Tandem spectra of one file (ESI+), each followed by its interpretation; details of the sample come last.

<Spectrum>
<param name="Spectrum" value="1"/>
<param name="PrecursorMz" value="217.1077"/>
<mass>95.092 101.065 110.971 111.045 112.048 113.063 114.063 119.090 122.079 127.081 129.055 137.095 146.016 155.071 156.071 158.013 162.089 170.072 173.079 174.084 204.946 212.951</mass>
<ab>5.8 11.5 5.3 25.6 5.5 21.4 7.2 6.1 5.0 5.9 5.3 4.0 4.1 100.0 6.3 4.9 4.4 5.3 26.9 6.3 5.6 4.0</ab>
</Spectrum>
Tentative composition C10H17O5+. This spectrum alone may not be enough to confirm it. Retention time: 2.9 min.
Possible structures (probability): Lactone G (AA-DEG), O=C1CCCCC(=O)OCCOCCO1 as [M+H]+ (23%); bis(2-hydroxyethyl) hexanedioate, O=C(CCCCC(=O)OCCO)OCCO as [M+H-H2O]+ (9%); none of these (68%)
Fragment ions: 155.071: C8H11O3+; 129.055: C6H9O3+; 111.045: C6H7O2+

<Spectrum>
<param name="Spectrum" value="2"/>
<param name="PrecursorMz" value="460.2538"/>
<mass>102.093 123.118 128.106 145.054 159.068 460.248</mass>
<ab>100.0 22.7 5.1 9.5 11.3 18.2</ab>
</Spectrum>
By mass alone: 123.118 C9H15+, 102.093 C5H12NO+. Retention time: 3.2 min.

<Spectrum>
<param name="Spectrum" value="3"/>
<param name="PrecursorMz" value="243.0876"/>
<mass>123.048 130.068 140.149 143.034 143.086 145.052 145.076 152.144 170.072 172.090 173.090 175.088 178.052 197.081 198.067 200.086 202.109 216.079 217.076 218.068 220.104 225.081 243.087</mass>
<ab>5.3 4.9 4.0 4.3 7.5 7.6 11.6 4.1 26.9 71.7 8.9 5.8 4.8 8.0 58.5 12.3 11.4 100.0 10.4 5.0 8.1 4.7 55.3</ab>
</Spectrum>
Likely lumichrome, Cc1cc2nc3[nH]c(=O)[nH]c(=O)c3nc2cc1C (C12H10N4O2, [M+H]+). Likely class: Pteridines and derivatives. Retention time: 3.3 min.
Possible structures for C12H10N4O2 [M+H]+ (probability): lumichrome, Cc1cc2nc3[nH]c(=O)[nH]c(=O)c3nc2cc1C (84%); none of these (16%)
Fragment ions: 243.087: C12H11N4O2+ precursor; 216.079: C11H10N3O2+; 198.067: C11H8N3O+; 175.088: C10H11N2O+; 170.072: C10H8N3+; 145.076: C9H9N2+; 145.052: C7H5N4+

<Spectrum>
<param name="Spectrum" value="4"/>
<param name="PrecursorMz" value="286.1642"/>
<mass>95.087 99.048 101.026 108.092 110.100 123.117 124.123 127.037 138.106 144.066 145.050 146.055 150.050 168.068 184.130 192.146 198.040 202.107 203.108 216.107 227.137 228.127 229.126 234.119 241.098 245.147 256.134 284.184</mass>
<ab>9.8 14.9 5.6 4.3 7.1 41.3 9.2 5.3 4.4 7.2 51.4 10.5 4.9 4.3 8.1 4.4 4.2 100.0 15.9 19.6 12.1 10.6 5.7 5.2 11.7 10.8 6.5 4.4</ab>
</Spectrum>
By mass alone: 144.066 C6H10NO3+, 123.117 C9H15+, 95.087 C7H11+. Retention time: 3.5 min.

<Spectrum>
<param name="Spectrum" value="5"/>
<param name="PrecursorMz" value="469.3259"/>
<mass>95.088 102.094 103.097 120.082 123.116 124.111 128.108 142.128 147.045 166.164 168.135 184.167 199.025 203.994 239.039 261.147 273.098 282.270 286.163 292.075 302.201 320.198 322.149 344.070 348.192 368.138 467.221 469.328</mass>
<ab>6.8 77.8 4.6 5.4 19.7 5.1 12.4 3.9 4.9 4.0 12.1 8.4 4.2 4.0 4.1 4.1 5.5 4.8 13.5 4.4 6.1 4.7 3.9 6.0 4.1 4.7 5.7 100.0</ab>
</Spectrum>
By mass alone: 128.108 C7H14NO+, 120.082 C8H10N+. Retention time: 3.6 min.

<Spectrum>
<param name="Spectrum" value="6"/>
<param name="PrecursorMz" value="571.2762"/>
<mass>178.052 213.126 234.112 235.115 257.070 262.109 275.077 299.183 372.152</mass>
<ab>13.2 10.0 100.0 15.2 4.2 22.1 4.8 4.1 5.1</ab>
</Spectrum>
Tentative composition C29H39N4O8+. Retention time: 3.6 min.
Fragment ions: 299.183: C11H27N2O7+; 262.109: C14H16NO4+; 257.070: C17H9N2O+; 213.126: C13H15N3+•; 178.052: C9H8NO3+

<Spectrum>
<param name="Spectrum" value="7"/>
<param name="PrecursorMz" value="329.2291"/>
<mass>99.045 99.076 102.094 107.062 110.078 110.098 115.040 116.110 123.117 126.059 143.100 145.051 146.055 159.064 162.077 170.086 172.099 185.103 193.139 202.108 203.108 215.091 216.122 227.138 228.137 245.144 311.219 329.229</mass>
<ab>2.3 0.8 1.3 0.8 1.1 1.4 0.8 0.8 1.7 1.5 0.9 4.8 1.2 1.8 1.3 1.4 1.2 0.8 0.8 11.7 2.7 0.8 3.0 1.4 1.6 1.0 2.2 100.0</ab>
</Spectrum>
Mass differences fit H2O to 311.219. By mass alone: 123.117 C9H15+, 115.040 C5H7O3+, 99.045 C5H7O2+. Retention time: 3.7 min.

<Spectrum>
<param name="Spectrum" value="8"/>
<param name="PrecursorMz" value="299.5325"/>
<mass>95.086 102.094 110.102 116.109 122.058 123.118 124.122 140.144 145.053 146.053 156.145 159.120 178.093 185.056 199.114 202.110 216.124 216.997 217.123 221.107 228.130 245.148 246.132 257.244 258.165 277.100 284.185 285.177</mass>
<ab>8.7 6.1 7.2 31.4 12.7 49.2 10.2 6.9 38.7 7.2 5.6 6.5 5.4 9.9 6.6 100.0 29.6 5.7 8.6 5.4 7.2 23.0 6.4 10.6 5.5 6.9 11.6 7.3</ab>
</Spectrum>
By mass alone: 95.086 C7H11+. Retention time: 3.8 min.

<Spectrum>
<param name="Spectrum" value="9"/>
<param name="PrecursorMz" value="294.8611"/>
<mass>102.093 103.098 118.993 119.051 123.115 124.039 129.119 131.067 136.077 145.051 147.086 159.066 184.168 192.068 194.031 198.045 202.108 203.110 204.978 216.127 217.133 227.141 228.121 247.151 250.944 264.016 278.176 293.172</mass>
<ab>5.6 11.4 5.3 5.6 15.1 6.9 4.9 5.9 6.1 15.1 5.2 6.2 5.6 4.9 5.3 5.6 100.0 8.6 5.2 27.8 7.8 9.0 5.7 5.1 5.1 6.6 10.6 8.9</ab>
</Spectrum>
No annotation. Retention time: 3.9 min.

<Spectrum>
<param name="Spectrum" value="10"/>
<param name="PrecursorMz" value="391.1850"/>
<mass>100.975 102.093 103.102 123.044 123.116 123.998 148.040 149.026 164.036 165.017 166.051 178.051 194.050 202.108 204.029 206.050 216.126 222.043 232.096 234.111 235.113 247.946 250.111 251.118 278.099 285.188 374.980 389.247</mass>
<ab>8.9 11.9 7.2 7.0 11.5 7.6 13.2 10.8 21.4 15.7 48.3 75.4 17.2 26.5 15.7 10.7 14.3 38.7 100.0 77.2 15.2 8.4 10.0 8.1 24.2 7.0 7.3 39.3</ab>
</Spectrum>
Tentative composition C20H27N2O6+. Retention time: 3.9 min.
Fragment ions: 285.188: C19H25O2+; 216.126: C13H16N2O+•; 204.029: C10H6NO4+; 202.108: C9H16NO4+; 178.051: C9H8NO3+; 166.051: C8H8NO3+; 148.040: C8H6NO2+; 123.044: C7H7O2+; 102.093: C5H12NO+

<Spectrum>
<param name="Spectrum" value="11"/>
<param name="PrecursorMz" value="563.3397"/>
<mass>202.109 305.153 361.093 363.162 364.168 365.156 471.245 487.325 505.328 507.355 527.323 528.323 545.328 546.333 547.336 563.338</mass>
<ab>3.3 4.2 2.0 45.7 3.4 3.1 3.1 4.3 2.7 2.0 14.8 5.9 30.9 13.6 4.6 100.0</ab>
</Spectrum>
Mass differences fit 2 H2O to 527.323. Retention time: 4.0 min.

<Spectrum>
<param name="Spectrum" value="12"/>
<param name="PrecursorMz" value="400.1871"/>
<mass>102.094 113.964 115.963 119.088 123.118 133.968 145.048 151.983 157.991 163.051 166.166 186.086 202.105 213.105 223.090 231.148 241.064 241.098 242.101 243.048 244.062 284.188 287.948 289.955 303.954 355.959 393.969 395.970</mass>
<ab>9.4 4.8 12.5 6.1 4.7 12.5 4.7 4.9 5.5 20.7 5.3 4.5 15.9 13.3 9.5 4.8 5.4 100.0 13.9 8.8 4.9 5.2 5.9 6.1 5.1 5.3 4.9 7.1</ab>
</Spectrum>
Likely formula C21H25N3O5 ([M+H]+, ion C21H26N3O5+). Retention time: 4.2 min.
Fragment ions: 244.062: C13H10NO4+; 241.098: C14H13N2O2+; 163.051: C8H7N2O2+; 123.118: C9H15+

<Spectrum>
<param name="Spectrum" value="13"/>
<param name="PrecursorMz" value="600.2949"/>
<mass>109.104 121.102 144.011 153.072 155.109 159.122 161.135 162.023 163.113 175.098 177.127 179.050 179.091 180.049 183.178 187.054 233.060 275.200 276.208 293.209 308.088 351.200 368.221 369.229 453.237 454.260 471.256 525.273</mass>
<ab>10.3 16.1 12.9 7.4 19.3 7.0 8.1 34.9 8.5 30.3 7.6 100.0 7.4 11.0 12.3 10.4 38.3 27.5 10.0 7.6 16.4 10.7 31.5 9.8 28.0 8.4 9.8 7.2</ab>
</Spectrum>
Likely formula C28H45N3O9S ([M+H]+, ion C28H46N3O9S+). Likely class: Carboxylic acids and derivatives. Retention time: 4.4 min.
Possible structures for C28H45N3O9S [M+H]+ (probability): CCC=CCC=CC(CC(=O)CCCCCCCC(=O)O)SCC(NC(=O)CCC(N)C(=O)O)C(=O)NCC(=O)O (in silico) (10%); none of these (90%)
Fragment ions: 471.256: C23H39N2O6S+; 369.229: C20H33O6+; 351.200: C20H31O3S+; 293.209: C13H29N2O5+; 276.208: C16H26N3O+; 180.049: C9H10NOS+; 177.127: C12H17O+; 175.098: C8H15O4+; 163.113: C11H15O+; 162.023: C5H8NO3S+; 161.135: C9H21S+; 121.102: C9H13+

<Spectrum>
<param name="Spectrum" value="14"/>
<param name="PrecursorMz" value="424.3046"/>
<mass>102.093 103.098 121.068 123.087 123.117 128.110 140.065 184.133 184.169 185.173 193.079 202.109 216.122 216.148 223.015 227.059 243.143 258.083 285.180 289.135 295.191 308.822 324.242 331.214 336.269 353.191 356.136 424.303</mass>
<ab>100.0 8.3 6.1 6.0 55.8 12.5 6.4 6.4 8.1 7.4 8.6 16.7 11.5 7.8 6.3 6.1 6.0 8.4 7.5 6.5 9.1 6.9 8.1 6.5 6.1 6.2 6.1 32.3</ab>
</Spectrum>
Tentative composition C24H42NO5+. Retention time: 4.7 min.

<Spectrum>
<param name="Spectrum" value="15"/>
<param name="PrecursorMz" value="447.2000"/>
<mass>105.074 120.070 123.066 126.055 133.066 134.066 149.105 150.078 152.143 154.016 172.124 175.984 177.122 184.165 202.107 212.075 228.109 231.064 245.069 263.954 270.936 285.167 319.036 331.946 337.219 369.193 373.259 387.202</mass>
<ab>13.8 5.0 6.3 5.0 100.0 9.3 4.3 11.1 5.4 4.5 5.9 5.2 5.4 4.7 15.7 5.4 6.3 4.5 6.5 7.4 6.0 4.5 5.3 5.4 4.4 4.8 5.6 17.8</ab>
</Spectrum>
Tentative composition C24H31O8+. Retention time: 4.8 min.
Possible structures for C24H30O8 [M+H]+ (probability): Cc1ccc(C(=O)C(O)(C(=O)c2ccc(C)c(C)c2)C(O)C(O)C(O)C(O)CO)cc1C (6%); Cc1cccc(C(=O)C(O)(C(=O)c2cccc(C)c2C)C(O)C(O)C(O)C(O)CO)c1C (5%); none of these (89%)
Fragment ions: 133.066: C9H9O+; 123.066: C4H11O4+

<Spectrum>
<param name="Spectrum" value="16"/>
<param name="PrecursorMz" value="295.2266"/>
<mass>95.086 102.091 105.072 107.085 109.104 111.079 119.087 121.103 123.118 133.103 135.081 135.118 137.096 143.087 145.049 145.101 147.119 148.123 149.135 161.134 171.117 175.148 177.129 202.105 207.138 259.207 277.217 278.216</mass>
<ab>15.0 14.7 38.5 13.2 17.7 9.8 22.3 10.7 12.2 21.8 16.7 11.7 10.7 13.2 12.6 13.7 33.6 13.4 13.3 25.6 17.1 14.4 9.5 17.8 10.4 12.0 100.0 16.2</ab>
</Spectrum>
The ion is C18H31O3+. A better scan would help confirm this. Retention time: 4.8 min.
Fragment ions: 277.217: C18H29O2+; 259.207: C18H27O+; 207.138: C13H19O2+; 177.129: C12H17O+; 175.148: C13H19+; 161.134: C12H17+; 145.101: C11H13+; 137.096: C9H13O+; 135.118: C10H15+; 135.081: C9H11O+; 123.118: C9H15+; 121.103: C9H13+; 107.085: C8H11+; 95.086: C7H11+

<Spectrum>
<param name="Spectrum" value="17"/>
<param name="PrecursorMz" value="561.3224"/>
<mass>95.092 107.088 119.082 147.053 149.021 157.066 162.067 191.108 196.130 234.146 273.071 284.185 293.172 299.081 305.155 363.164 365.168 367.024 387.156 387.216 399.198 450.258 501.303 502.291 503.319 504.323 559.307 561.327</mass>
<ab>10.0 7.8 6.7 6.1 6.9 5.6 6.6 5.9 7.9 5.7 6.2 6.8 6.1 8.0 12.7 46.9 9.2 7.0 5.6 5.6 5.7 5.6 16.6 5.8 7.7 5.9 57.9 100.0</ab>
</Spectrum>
Mass differences fit C2H4O2 to 501.303. By mass alone: 119.082 C4H11N2O2+. Retention time: 4.8 min.

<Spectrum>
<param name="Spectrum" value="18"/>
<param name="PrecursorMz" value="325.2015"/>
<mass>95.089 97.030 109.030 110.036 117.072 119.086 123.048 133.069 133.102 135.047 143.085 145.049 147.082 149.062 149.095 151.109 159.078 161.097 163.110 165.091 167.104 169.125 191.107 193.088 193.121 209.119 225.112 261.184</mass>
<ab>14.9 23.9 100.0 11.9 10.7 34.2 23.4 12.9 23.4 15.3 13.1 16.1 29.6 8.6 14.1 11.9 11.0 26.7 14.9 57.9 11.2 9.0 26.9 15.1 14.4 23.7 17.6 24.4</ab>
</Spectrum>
Tentative composition C18H29O5+. A better scan would help confirm this. Retention time: 5.0 min.
Fragment ions: 261.184: C17H25O2+; 225.112: C12H17O4+; 209.119: C12H17O3+; 193.088: C11H13O3+; 191.107: C12H15O2+; 165.091: C10H13O2+; 161.097: C11H13O+; 147.082: C10H11O+; 143.085: C11H11+; 133.102: C10H13+; 119.086: C9H11+; 109.030: C6H5O2+

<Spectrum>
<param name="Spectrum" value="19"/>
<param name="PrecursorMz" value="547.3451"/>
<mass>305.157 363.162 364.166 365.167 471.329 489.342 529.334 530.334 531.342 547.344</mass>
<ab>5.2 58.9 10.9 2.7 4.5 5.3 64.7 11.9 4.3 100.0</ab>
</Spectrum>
No annotation. Retention time: 5.0 min.

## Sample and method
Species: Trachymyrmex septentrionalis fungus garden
Acquired on: maXis
Sample metadata: method: C18 reversed phase, ESI positive, maXis Q-TOF; extract: dichloromethane:methanol 2:1; material: fungus garden
Title: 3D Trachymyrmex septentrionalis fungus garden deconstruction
